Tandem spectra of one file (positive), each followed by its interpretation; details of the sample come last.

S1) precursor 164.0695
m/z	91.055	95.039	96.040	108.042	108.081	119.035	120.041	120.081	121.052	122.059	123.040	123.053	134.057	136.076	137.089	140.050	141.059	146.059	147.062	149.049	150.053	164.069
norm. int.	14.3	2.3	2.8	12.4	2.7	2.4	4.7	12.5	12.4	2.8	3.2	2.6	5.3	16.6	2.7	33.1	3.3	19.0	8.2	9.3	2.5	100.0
Tentative composition C9H10NO2+. RT 1.1 min.
Fragment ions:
164.069 C9H10NO2+ precursor
146.059 C9H8NO+ loss of H2O
136.076 C8H10NO+ loss of CO
122.059 C7H8NO+ loss of C2H2O
120.081 C8H10N+ loss of CO2
108.081 C7H10N+ loss of C2O2
91.055 C7H7+ loss of C2H3NO2
Candidates, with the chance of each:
Adrenalone, CNCC(=O)c1ccc(O)c(O)c1 as [M+H-H2O]+, p=0.30
1,6,7,8-tetrahydroquinoline-2,5-dione, O=C1CCCc2[nH]c(=O)ccc21 as [M+H]+, p=0.07
not listed, p=0.63

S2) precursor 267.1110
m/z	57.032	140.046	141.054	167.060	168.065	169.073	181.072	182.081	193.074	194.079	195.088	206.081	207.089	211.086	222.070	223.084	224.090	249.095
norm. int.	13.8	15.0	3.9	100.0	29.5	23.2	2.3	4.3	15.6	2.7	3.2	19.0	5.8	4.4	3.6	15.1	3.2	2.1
Tentative composition C16H15N2O2+. RT 1.2 min.
Fragment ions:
211.086 C13H11N2O+ loss of C3H4O
207.089 C14H11N2+ loss of C2H4O2
193.074 C13H9N2+ loss of C3H6O2
167.060 C11H7N2+ loss of C5H8O2
57.032 C3H5O+

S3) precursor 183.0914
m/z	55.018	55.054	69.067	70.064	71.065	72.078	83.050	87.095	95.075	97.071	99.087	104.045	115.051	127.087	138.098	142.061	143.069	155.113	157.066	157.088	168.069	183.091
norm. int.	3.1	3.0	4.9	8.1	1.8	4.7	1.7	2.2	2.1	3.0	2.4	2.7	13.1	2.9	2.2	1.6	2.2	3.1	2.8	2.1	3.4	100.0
Tentative composition C12H11N2+. RT 1.1 min.

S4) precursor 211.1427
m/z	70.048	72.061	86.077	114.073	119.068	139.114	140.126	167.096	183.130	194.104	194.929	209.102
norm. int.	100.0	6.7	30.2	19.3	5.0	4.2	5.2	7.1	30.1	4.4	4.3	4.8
Tentative composition C11H19N2O2+. This scan alone may not settle the call. RT 1.2 min.

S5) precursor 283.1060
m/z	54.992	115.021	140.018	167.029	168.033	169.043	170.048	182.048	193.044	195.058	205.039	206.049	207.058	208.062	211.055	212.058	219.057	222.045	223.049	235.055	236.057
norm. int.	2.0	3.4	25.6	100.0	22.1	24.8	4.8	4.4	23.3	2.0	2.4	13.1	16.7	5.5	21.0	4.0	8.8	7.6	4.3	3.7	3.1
The ion is C16H15N2O3+. This scan alone may not settle the call. Some main peaks are unassigned, so the spectrum may be mixed. RT 1.1 min.

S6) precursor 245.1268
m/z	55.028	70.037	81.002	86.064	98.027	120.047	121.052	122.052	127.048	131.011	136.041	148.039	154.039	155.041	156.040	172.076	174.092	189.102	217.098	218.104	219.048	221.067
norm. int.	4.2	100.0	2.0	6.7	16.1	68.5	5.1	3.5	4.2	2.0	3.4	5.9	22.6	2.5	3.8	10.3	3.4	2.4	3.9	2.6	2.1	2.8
Tentative composition C14H17N2O2+. This scan alone may not settle the call. Some main peaks are unassigned, so the spectrum may be mixed. RT 1.3 min.

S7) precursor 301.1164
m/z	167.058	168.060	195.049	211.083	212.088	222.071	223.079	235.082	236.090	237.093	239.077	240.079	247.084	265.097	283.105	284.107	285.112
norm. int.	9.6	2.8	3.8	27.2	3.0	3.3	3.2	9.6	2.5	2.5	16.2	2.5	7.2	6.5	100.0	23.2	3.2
[M+H]+ of C16H16N2O4; best candidate, uncertain: 3,4,5-trihydroxy-1-(9H-pyrido[3,4-b]indol-1-yl)pentan-1-one, O=C(CC(O)C(O)CO)c1nccc2c1[nH]c1ccccc12. RT 1.0 min.
Fragment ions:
283.105 C16H15N2O3+ loss of H2O
265.097 C16H13N2O2+ loss of 2 H2O
247.084 C16H11N2O+ loss of 3 H2O
Candidates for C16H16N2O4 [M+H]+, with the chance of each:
3,4,5-trihydroxy-1-(9H-pyrido[3,4-b]indol-1-yl)pentan-1-one, O=C(CC(O)C(O)CO)c1nccc2c1[nH]c1ccccc12, p=0.63
3,4,5-trihydroxy-2-(9H-pyrido[3,4-b]indol-1-yl)pentanal, O=CC(c1nccc2c1[nH]c1ccccc12)C(O)C(O)CO, p=0.08
not listed, p=0.29

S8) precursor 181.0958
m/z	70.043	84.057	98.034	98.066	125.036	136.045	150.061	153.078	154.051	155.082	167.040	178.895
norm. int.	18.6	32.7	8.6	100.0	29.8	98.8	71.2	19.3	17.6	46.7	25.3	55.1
The ion is C9H13N2O2+. This scan alone may not settle the call. RT 1.1 min.

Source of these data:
Sample origin: Antarctic bacteria
MS platform: Agilent QTOF
Run details: medium: SBD; treatment: untreated control
Title: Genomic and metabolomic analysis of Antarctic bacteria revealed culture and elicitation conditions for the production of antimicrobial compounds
Tags: Metabolome, Antarctic, Bacteria
Accession: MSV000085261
